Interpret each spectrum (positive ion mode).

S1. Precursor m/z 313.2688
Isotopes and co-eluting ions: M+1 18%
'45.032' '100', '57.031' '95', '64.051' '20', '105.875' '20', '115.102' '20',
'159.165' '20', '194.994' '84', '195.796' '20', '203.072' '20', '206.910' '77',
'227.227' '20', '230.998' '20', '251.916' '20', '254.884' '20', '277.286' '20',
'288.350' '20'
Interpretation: The ion is C19H37O3+. A better scan would help confirm this. Some main peaks are unassigned, so the spectrum may be mixed. tR 28.1 min. Energy setting: 20.

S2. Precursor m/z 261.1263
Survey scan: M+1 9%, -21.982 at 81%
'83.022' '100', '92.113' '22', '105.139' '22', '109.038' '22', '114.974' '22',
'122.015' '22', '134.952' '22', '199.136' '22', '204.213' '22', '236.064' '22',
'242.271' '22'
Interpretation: Ion formula probably C10H22NaO6+. Another ion of the same compound would help confirm this. Some main peaks are unassigned, so the spectrum may be mixed. tR 28.1 min. Energy setting: 20.

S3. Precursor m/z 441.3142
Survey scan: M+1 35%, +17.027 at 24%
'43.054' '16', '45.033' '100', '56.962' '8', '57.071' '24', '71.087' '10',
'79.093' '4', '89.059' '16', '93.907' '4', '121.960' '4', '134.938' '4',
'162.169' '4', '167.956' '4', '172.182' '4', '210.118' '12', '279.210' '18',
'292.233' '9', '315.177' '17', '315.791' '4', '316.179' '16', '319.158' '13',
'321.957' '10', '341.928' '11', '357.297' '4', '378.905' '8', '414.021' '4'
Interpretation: Fragments with one fitting formula: 89.059 C4H9O2+, 57.071 C4H9+, 45.033 C2H5O+, 43.054 C3H7+. Often a marker: 89.059 (polyethylene glycol unit); isomers are possible. tR 28.1 min. Energy setting: 20.

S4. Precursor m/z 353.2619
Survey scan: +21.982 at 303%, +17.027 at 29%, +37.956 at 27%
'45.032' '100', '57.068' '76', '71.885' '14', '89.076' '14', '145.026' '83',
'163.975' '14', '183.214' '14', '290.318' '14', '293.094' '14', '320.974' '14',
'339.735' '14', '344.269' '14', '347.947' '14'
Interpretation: Fragments with one fitting formula: 57.068 C4H9+, 45.032 C2H5O+. tR 28.1 min. Energy setting: 20.

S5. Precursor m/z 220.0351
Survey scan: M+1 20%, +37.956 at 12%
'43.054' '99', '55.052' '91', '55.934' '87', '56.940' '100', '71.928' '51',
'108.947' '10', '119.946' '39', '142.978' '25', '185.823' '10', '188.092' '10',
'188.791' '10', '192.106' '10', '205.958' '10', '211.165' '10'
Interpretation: Reads as inorganic or metal-containing ion. Confidence 0.65. tR 28.1 min. Energy setting: 20.

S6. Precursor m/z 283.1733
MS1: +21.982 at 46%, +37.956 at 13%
'41.020' '22', '43.054' '20' C3H7+, '45.032' '100' C2H5O+, '46.065' '18', '55.079' '4',
'57.070' '22' C4H9+, '89.113' '4', '166.980' '4', '179.809' '4', '241.088' '24',
'246.229' '20'
Interpretation: Tentatively Hexaethylene glycol, OCCOCCOCCOCCOCCOCCO (C12H26O7, [M+H]+). This spectrum alone may not be enough to confirm it. Confidence 0.55. tR 28.1 min. Energy setting: 20.
Candidates for C12H26O7 [M+H]+, with the chance of each: 0.55 Hexaethylene glycol, OCCOCCOCCOCCOCCOCCO | 0.45 other

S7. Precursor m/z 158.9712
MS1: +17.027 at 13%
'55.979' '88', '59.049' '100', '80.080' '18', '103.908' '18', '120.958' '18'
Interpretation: Reads as inorganic or metal-containing ion. A better scan would help confirm this. Confidence 0.76. tR 28.1 min. Energy setting: 20.

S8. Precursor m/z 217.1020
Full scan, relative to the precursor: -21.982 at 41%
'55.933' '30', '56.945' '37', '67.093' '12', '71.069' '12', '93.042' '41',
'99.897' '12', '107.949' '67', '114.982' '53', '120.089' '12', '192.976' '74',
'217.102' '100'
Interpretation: Reads as inorganic or metal-containing ion. A better scan would help confirm this. Confidence 0.78. tR 28.1 min. Energy setting: 20.

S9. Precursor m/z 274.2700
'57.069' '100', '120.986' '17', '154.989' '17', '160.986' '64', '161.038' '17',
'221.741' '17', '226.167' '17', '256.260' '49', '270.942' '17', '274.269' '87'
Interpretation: Precursor loses H2O to 256.260. Fragments with one fitting formula: 57.069 C4H9+. The spectrum may be mixed. tR 28.1 min. Energy setting: 20.

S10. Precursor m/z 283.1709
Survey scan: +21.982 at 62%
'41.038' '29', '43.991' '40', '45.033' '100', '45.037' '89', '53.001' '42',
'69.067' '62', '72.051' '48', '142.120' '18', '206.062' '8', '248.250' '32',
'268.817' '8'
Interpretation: Fragments with one fitting formula: 45.033 C2H5O+, 41.038 C3H5+. tR 28.1 min. Energy setting: 20.

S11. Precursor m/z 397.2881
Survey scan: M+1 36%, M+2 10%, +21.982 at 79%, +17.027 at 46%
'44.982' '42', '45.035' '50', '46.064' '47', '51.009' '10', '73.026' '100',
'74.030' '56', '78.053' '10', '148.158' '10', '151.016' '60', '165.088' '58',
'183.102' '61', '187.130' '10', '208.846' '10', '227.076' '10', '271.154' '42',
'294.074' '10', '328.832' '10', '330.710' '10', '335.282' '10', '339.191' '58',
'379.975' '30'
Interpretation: Fragments with one fitting formula: 78.053 C2H8NO2+, 73.026 C3H5O2+, 46.064 C2H8N+. tR 28.1 min. Energy setting: 20.

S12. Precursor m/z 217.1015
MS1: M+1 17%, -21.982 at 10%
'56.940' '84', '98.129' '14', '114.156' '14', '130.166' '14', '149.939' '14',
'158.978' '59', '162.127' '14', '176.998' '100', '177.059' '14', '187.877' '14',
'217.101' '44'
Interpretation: Reads as inorganic or metal-containing ion. A better scan would help confirm this. Confidence 0.78. tR 28.1 min. Energy setting: 20.

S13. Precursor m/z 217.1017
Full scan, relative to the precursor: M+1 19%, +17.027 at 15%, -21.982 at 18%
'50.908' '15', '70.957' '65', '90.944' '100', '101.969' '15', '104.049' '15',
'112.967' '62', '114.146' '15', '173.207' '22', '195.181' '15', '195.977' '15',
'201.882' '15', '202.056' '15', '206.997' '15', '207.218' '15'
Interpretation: Reads as inorganic or metal-containing ion. A better scan would help confirm this. Confidence 0.78. tR 28.1 min. Energy setting: 20.

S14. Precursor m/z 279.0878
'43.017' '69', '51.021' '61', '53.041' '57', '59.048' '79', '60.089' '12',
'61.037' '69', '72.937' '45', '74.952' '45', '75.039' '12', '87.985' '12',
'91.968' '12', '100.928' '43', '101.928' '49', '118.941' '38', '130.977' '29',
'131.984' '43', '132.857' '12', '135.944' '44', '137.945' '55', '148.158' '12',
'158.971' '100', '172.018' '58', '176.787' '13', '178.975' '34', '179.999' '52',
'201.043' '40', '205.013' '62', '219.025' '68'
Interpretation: Precursor loses C6H6 to 201.043. Fragments with one fitting formula: 59.048 C3H7O+, 43.017 C2H3O+. tR 28.1 min. Energy setting: 20.

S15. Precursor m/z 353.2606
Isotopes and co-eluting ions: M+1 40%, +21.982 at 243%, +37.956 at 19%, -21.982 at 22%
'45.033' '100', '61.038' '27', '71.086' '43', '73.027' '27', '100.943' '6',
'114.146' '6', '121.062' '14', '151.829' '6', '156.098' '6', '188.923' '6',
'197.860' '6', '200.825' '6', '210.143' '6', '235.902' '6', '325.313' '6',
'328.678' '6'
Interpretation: Fragments with one fitting formula: 73.027 C3H5O2+, 71.086 C5H11+, 45.033 C2H5O+. Formula candidates: C20H37N2OS+ (score 0.09, explains 42%). tR 28.1 min. Energy setting: 20.

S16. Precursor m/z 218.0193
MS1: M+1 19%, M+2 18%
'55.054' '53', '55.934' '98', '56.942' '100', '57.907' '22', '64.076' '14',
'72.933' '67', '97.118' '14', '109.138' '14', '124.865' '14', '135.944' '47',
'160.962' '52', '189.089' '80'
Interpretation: Reads as inorganic or metal-containing ion. Confidence 0.65. tR 28.1 min. Energy setting: 20.

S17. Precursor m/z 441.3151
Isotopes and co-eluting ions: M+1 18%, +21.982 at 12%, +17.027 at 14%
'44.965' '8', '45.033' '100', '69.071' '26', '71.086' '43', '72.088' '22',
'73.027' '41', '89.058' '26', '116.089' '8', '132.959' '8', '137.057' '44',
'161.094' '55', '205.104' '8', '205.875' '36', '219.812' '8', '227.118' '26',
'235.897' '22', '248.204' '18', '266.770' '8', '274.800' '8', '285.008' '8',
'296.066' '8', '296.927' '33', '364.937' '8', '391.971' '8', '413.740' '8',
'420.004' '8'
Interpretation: Fragments with one fitting formula: 89.058 C4H9O2+, 73.027 C3H5O2+, 71.086 C5H11+, 69.071 C5H9+, 45.033 C2H5O+. Often a marker: 89.058 (polyethylene glycol unit); isomers are possible. tR 28.1 min. Energy setting: 20.

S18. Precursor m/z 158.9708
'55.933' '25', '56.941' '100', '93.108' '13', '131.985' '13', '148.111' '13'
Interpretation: Reads as inorganic or metal-containing ion. Confidence 0.65. tR 28.1 min. Energy setting: 20.

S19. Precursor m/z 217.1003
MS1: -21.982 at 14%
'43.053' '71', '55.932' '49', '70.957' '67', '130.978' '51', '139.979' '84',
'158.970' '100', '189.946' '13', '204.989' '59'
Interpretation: Reads as inorganic or metal-containing ion. A better scan would help confirm this. Confidence 0.76. tR 28.1 min. Energy setting: 20.

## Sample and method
Source: Homo sapiens
Mass spectrometer: Bruker TIMS tof MS
Study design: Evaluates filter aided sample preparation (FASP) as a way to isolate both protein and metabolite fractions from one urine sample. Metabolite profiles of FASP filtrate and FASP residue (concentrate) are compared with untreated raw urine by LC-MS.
Sample: material: urine; extract: untreated raw urine; factor: Metabolite peak Area; sample source: Urine; chromatography: Reversed phase; Bruker Intensity Solo 1.8 C18-2 (2.1 × 100 mm 1.8 μm 90 Å)
Dataset: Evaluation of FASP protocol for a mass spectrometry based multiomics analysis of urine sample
